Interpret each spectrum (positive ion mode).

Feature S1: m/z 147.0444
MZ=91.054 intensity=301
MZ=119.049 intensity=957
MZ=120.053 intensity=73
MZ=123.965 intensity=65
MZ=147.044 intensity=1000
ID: Composition C9H7O2+; not identified further. This scan alone may not settle the call. Estimated probability 0.96. Retention time: 145 s.
Annotated peaks: 147.044: C9H7O2+ (precursor); 119.049: C8H7O+ loss of CO; 91.054: C7H7+ loss of C2O2

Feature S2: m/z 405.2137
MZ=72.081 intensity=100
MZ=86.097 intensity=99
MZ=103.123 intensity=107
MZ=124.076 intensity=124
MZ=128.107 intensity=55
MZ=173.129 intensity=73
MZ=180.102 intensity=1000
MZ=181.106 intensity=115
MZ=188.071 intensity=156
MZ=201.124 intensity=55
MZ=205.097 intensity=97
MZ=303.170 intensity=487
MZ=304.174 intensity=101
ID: Ion formula probably C20H29N4O5+. Estimated probability 0.51. Retention time: 155 s.
Annotated peaks: 303.170: C17H23N2O3+; 205.097: C11H13N2O2+; 201.124: C9H17N2O3+; 188.071: C11H10NO2+; 180.102: C10H14NO2+; 173.129: C8H17N2O2+; 128.107: C7H14NO+; 124.076: C7H10NO+; 103.123: C5H15N2+; 86.097: C5H12N+; 72.081: C4H10N+

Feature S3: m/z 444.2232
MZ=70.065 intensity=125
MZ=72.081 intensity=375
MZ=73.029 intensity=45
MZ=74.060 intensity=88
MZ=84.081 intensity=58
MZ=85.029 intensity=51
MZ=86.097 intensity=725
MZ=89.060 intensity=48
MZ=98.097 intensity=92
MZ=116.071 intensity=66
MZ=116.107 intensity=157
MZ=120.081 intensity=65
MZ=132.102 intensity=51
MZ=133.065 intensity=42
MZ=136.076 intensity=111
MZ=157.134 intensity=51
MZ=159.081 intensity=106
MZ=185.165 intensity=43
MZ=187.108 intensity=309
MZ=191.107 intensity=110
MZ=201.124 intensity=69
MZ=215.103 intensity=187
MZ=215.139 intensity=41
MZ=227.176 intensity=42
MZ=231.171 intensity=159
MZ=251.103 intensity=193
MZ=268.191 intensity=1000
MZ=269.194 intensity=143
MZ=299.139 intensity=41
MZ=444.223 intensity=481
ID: C21H34NO9+; most likely C21H33NO9 as [M+H]+. No structure assigned. This scan alone may not settle the call. Estimated probability 0.90. Retention time: 158 s.
Annotated peaks: 444.223: C21H34NO9+ (precursor); 268.191: C15H26NO3+; 191.107: C12H15O2+; 159.081: C11H11O+; 136.076: C8H10NO+; 133.065: C9H9O+; 132.102: C6H14NO2+; 120.081: C8H10N+; 116.107: C6H14NO+; 116.071: C5H10NO2+; 98.097: C6H12N+; 89.060: C4H9O2+; 86.097: C5H12N+; 85.029: C4H5O2+; 84.081: C5H10N+; 74.060: C3H8NO+; 73.029: C3H5O2+; 72.081: C4H10N+; 70.065: C4H8N+
Ranked candidates for C21H33NO9 [M+H]+: COCCc1ccc(OCC(CNC(C)C)OC2OC(C(=O)O)C(O)C(O)C2O)cc1 (in silico) (0.17); something else (0.83)

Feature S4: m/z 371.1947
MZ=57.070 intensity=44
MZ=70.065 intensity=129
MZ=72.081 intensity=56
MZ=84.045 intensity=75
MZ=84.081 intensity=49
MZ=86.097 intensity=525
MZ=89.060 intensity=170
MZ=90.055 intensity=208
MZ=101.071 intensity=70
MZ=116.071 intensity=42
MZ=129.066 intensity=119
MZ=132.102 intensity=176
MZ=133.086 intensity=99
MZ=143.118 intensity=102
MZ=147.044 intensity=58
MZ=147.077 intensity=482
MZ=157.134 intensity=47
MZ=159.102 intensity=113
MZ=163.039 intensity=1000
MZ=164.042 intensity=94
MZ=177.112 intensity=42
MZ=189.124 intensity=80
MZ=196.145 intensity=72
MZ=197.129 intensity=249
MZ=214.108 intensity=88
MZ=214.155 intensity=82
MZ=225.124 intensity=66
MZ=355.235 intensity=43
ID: Small ions: 159.102 C8H15O3+, 147.077 C5H11N2O3+, 143.118 C7H15N2O+, 133.086 C6H13O3+, 132.102 C6H14NO2+, 129.066 C5H9N2O2+, 101.071 C4H9N2O+, 90.055 C3H8NO2+, 89.060 C4H9O2+, 86.097 C5H12N+, 84.045 C4H6NO+, 72.081 C4H10N+, 70.065 C4H8N+. Commonly read as 89.060 (polyethylene glycol unit), 86.097 (leucine or isoleucine immonium), though other structures fit. No confident formula. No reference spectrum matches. Retention time: 141 s.

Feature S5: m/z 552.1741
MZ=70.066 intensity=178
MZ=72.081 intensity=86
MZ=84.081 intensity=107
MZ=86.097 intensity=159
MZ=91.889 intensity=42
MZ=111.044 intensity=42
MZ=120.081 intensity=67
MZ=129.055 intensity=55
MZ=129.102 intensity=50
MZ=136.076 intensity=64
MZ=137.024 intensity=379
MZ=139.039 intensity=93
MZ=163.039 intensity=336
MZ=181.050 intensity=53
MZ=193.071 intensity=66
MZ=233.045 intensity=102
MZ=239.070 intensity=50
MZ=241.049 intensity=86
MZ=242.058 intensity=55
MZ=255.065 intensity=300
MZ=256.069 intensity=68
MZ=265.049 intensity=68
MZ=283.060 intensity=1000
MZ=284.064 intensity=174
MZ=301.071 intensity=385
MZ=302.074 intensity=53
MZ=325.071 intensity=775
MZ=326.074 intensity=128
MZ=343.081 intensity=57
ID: Ion formula probably C25H30NO13+. Estimated probability 0.56. Retention time: 137 s.
Annotated peaks: 343.081: C18H15O7+; 325.071: C18H13O6+; 301.071: C16H13O6+; 283.060: C16H11O5+; 265.049: C16H9O4+; 255.065: C15H11O4+; 241.049: C14H9O4+; 239.070: C15H11O3+; 233.045: C12H9O5+; 193.071: C7H13O6+; 181.050: C9H9O4+; 163.039: C9H7O3+; 139.039: C7H7O3+; 137.024: C7H5O3+; 129.055: C6H9O3+; 111.044: C6H7O2+

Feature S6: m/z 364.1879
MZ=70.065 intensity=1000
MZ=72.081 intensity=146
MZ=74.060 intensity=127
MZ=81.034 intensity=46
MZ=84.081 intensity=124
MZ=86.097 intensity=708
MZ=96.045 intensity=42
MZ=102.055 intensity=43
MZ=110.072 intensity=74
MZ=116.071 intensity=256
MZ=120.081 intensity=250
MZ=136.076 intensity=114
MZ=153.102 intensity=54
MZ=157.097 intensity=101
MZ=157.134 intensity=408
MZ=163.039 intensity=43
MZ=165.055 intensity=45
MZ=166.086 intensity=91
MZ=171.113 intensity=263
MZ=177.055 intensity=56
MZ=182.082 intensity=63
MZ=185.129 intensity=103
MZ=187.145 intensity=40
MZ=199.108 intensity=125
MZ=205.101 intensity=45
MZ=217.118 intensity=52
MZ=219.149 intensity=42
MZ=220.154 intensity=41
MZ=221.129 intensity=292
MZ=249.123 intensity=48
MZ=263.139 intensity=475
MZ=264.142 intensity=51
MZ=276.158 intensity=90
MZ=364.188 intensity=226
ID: [M+H]+ of C18H25N3O5; probably Thr-Pro-Phe, CC(O)C(N)C(=O)N1CCCC1C(=O)NC(Cc1ccccc1)C(=O)O or a near isomer. Class: Polypeptides. Estimated probability 0.70. Retention time: 138 s.
Annotated peaks: 364.188: C18H26N3O5+ (precursor); 263.139: C14H19N2O3+; 249.123: C13H17N2O3+; 221.129: C12H17N2O2+; 219.149: C13H19N2O+; 217.118: C9H17N2O4+; 205.101: C16H13+; 199.108: C9H15N2O3+; 187.145: C9H19N2O2+; 185.129: C9H17N2O2+; 182.082: C9H12NO3+; 177.055: C10H9O3+; 171.113: C8H15N2O2+; 166.086: C9H12NO2+; 165.055: C9H9O3+; 163.039: C9H7O3+; 157.134: C8H17N2O+; 157.097: C7H13N2O2+; 153.102: C8H13N2O+; 136.076: C8H10NO+; 120.081: C8H10N+; 116.071: C5H10NO2+; 110.072: C5H8N3+; 102.055: C4H8NO2+; 96.045: C5H6NO+; 86.097: C5H12N+; 84.081: C5H10N+; 81.034: C5H5O+; 74.060: C3H8NO+; 72.081: C4H10N+; 70.065: C4H8N+
Ranked candidates for C18H25N3O5 [M+H]+: Thr-Pro-Phe, CC(O)C(N)C(=O)N1CCCC1C(=O)NC(Cc1ccccc1)C(=O)O (0.70); something else (0.30)

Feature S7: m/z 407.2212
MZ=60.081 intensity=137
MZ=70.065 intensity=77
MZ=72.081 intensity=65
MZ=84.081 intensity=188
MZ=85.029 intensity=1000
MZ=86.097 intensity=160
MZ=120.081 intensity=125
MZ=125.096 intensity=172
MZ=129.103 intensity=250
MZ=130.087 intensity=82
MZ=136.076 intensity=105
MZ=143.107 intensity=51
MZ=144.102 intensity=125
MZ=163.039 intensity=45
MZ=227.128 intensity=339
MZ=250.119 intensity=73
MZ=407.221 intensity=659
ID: C18H35N2O6S+; most likely C18H34N2O6S as [M+H]+. No structure assigned. This scan alone may not settle the call. Estimated probability 0.85. Retention time: 143 s.
Annotated peaks: 407.221: C18H35N2O6S+ (precursor); 227.128: C12H19O4+; 163.039: C9H7O3+; 144.102: C7H14NO2+; 143.107: C8H15O2+; 136.076: C8H10NO+; 130.087: C6H12NO2+; 129.103: C6H13N2O+; 125.096: C8H13O+; 120.081: C8H10N+; 86.097: C5H12N+; 85.029: C4H5O2+; 84.081: C5H10N+; 72.081: C4H10N+; 70.065: C4H8N+; 60.081: C3H10N+
Ranked candidates for C18H34N2O6S [M+H]+: CCCCCC(CC(=O)OC(CC(=O)[O-])C[N+](C)(C)C)SCC(N)C(=O)O (in silico) (0.15); something else (0.85)

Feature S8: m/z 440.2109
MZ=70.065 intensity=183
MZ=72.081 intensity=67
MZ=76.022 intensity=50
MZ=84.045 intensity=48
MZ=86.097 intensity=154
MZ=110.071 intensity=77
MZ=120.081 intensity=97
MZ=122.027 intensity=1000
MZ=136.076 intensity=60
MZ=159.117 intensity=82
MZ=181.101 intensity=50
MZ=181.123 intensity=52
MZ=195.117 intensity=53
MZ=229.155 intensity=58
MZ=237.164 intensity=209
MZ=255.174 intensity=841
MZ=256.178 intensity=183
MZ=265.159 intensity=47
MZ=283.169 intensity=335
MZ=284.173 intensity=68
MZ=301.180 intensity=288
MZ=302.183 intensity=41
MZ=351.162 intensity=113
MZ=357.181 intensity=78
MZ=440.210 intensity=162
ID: Ion formula probably C22H34NO6S+. Estimated probability 0.68. Retention time: 144 s.
Annotated peaks: 440.210: C22H34NO6S+ (precursor); 351.162: C19H27O4S+ loss of C3H7NO2; 301.180: C19H25O3+; 283.169: C19H23O2+; 265.159: C19H21O+; 255.174: C18H23O+; 237.164: C18H21+; 195.117: C15H15+; 181.123: C11H17O2+; 181.101: C14H13+; 159.117: C12H15+; 136.076: C8H10NO+; 122.027: C3H8NO2S+; 120.081: C8H10N+; 86.097: C5H12N+; 84.045: C4H6NO+; 76.022: C2H6NS+; 72.081: C4H10N+; 70.065: C4H8N+

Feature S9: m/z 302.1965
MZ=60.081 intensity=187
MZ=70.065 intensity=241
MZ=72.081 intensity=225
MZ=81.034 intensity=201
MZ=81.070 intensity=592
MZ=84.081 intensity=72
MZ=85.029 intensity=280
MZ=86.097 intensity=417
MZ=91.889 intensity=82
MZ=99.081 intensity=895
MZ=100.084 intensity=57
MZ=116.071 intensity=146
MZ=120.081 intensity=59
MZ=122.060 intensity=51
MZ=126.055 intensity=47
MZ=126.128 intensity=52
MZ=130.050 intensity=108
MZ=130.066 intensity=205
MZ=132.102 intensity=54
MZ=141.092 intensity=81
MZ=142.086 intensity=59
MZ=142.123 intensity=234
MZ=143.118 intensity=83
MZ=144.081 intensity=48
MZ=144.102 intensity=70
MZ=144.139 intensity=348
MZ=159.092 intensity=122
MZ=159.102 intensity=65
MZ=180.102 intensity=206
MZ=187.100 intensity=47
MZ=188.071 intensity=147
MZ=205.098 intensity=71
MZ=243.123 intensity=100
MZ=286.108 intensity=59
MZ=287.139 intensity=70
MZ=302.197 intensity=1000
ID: C15H28NO5+; most likely C15H27NO5 as [M+H]+. No structure assigned. Estimated probability 0.71. Retention time: 143 s.
Annotated peaks: 302.197: C15H28NO5+ (precursor); 243.123: C12H19O5+ loss of C3H9N; 159.102: C8H15O3+; 144.139: C8H18NO+; 144.102: C7H14NO2+; 144.081: C10H10N+; 142.123: C8H16NO+; 142.086: C7H12NO2+; 141.092: C8H13O2+; 132.102: C6H14NO2+; 130.066: C9H8N+; 130.050: C5H8NO3+; 126.128: C8H16N+; 126.055: C6H8NO2+; 122.060: C7H8NO+; 120.081: C8H10N+; 116.071: C5H10NO2+; 99.081: C6H11O+; 86.097: C5H12N+; 85.029: C4H5O2+; 84.081: C5H10N+; 81.070: C6H9+; 81.034: C5H5O+; 72.081: C4H10N+; 70.065: C4H8N+; 60.081: C3H10N+
Ranked candidates for C15H27NO5 [M+H]+: CC1CCCC(CC(=O)OC(CC(=O)[O-])C[N+](C)(C)C)O1 (in silico) (0.12); something else (0.88)

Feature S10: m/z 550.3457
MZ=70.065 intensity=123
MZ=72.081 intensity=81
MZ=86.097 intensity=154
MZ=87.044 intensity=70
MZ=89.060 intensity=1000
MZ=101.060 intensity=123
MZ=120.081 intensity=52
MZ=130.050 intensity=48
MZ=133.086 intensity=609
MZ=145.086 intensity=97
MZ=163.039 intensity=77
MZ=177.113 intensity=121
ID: Ion formula probably C23H52NO13+. Estimated probability 0.68. Retention time: 155 s.
Annotated peaks: 177.113: C8H17O4+; 163.039: C9H7O3+; 145.086: C7H13O3+; 133.086: C6H13O3+; 101.060: C5H9O2+; 89.060: C4H9O2+; 87.044: C4H7O2+
Ranked candidates for C23H48O13 [M+NH4]+: OCCOCCOCCOCCOCCOCC(O)COCCOCCOCCOCCOCCO (in silico) (0.05); OCCOCCOCCOCCOCCOCCOCCOCCOCCOCCOCC(O)CO (in silico) (0.04); OCCOCCOCCOCCOCCOCCOCC(O)COCCOCCOCCOCCO (in silico) (0.03); something else (0.88)

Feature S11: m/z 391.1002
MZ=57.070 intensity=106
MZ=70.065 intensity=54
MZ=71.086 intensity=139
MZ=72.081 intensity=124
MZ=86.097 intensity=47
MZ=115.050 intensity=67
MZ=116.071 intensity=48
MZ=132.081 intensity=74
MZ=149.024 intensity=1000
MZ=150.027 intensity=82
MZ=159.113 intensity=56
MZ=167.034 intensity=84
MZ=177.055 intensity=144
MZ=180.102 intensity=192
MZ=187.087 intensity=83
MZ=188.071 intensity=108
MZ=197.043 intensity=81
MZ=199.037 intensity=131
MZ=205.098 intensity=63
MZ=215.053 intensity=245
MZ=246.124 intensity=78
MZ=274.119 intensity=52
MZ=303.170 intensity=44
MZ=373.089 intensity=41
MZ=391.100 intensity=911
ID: Ion formula probably C17H20NaO9+. This ion alone may not settle the call. Estimated probability 0.82. Retention time: 153 s.
Annotated peaks: 391.100: C17H20NaO9+ (precursor); 373.089: C17H18NaO8+ loss of H2O; 215.053: C7H12NaO6+; 199.037: C10H8NaO3+; 197.043: C7H10NaO5+; 177.055: C10H9O3+; 167.034: C8H7O4+; 149.024: C8H5O3+; 71.086: C5H11+; 57.070: C4H9+

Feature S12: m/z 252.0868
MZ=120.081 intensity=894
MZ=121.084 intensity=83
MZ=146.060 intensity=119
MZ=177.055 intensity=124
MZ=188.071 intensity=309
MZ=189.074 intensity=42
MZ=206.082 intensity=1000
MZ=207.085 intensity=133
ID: Likely n-carboxyacetyl-d-phenylalanine, O=C(O)CC(=O)NC(Cc1ccccc1)C(=O)O (C12H13NO5, [M+H]+). Class: Carboxylic acids and derivatives. Estimated probability 0.74. Retention time: 153 s.
Annotated peaks: 206.082: C11H12NO3+ loss of CH2O2; 188.071: C11H10NO2+ loss of CH2O2 + H2O; 177.055: C10H9O3+ loss of C2H5NO2; 146.060: C9H8NO+; 120.081: C8H10N+ phenylalanine immonium
Ranked candidates for C12H13NO5 [M+H]+: n-carboxyacetyl-d-phenylalanine, O=C(O)CC(=O)NC(Cc1ccccc1)C(=O)O (0.74); something else (0.26)

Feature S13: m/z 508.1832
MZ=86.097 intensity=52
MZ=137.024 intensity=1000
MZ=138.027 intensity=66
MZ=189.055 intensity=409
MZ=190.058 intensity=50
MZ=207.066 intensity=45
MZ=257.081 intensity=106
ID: Small ions: 86.097 C5H12N+. No confident formula. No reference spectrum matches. Retention time: 152 s.

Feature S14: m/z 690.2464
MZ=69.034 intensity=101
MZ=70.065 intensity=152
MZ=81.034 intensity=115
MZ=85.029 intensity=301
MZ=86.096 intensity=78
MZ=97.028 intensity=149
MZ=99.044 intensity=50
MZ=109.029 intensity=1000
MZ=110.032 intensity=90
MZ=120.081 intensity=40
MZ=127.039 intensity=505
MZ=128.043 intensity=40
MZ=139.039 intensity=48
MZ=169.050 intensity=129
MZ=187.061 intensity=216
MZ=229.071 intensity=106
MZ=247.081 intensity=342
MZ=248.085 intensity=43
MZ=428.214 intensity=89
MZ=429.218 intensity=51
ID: C26H44NO20+; most likely C26H40O20 as [M+NH4]+. No structure assigned. Estimated probability 0.77. Retention time: 142 s.
Annotated peaks: 428.214: C17H34NO11+; 247.081: C10H15O7+; 229.071: C10H13O6+; 187.061: C8H11O5+; 169.050: C8H9O4+; 139.039: C7H7O3+; 127.039: C6H7O3+; 109.029: C6H5O2+; 99.044: C5H7O2+; 97.028: C5H5O2+; 85.029: C4H5O2+; 81.034: C5H5O+; 69.034: C4H5O+
Ranked candidates: COC1OC2COC(C1O)C2OC1OC(C(=O)O)C(O)C(OC2OC3COC(C2O)C3OC2OC(CO)C(O)C(OC)C2O)C1O as [M+NH4]+ (0.05); COC1OC(CO)C(O)C(OC2OC(CO)C(O)C(OC3(C(=O)O)CC(O)C(NC(C)=O)C(C(O)C(O)CO)O3)C2O)C1OC(C)=O as [M+H]+ (0.05); something else (0.90)

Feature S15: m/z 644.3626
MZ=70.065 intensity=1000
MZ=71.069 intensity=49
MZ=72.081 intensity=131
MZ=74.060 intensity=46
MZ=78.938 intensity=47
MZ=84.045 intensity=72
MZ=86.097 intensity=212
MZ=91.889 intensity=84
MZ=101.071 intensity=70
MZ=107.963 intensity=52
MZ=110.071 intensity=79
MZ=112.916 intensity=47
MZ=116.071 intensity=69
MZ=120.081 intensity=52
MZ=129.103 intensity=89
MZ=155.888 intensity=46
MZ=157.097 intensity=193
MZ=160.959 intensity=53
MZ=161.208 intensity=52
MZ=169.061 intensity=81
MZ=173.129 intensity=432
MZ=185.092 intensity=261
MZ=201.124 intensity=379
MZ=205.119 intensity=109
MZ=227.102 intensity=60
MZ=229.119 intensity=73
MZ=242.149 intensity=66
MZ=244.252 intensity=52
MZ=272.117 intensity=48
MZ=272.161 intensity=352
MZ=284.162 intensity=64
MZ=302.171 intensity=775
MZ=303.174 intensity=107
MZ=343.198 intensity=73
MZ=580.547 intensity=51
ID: Ion formula probably C28H50N7O10+. This spectrum alone may not be enough to confirm it. Estimated probability 0.61. Retention time: 143 s.
Annotated peaks: 302.171: C13H24N3O5+; 272.161: C12H22N3O4+; 242.149: C11H20N3O3+; 229.119: C10H17N2O4+; 227.102: C10H15N2O4+; 205.119: C8H17N2O4+; 201.124: C9H17N2O3+; 185.092: C8H13N2O3+; 173.129: C8H17N2O2+; 169.061: C7H9N2O3+; 157.097: C7H13N2O2+; 129.103: C6H13N2O+; 120.081: C8H10N+; 116.071: C5H10NO2+; 110.071: C5H8N3+; 101.071: C4H9N2O+; 86.097: C5H12N+; 84.045: C4H6NO+; 74.060: C3H8NO+; 72.081: C4H10N+; 70.065: C4H8N+

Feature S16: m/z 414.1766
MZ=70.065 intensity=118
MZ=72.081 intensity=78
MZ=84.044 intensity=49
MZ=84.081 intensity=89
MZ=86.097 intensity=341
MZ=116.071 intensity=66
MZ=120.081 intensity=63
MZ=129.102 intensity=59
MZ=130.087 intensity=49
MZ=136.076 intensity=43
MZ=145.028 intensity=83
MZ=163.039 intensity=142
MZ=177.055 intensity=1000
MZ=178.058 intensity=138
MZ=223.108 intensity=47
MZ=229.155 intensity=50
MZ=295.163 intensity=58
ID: Ion formula probably C19H28NO9+. This scan alone may not settle the call. Estimated probability 0.77. Retention time: 155 s.
Annotated peaks: 177.055: C10H9O3+; 163.039: C9H7O3+; 145.028: C9H5O2+

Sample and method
Organism or sample type: Homo sapiens
Mass spectrometer: Q Exactive
Study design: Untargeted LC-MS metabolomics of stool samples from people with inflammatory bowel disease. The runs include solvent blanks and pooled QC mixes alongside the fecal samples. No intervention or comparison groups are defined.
Preparation in this study: Fecal samples analysed by untargeted LC-MS on a Q Exactive.
Clinical group: inflammatory bowel disease
Material: feces
Data set: IBD Stool Samples Metabolomics
